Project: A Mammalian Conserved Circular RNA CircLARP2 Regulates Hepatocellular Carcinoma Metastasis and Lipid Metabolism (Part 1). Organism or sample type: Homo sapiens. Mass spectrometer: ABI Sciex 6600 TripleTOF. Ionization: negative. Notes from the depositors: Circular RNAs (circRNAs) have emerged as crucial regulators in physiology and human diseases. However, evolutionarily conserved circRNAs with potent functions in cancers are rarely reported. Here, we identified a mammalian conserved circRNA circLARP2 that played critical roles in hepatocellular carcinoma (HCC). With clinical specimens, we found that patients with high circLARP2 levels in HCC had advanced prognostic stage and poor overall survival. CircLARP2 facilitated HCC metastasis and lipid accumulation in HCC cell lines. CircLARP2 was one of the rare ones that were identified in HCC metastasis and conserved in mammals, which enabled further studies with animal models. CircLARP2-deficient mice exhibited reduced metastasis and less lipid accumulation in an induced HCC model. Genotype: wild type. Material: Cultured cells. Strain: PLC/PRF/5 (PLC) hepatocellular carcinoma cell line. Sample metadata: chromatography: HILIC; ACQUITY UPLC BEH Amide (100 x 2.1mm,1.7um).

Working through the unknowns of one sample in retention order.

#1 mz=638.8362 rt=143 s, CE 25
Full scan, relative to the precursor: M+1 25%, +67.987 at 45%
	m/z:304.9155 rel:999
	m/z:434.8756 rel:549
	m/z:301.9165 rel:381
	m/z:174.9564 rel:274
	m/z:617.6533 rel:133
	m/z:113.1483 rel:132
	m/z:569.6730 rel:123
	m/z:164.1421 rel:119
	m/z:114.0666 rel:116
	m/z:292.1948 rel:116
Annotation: Reads as inorganic or metal-containing ion.

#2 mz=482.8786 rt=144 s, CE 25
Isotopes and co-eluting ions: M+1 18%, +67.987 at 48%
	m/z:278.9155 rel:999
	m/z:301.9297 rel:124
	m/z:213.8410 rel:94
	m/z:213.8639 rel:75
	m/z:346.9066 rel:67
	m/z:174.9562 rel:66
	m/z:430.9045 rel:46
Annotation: Reads as inorganic or metal-containing ion. This scan alone may not settle the call.

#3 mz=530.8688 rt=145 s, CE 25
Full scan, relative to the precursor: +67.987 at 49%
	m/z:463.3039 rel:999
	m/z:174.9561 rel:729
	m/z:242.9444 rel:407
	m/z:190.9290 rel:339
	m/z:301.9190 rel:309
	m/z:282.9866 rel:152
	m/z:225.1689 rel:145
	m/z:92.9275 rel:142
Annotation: Reads as inorganic or metal-containing ion.
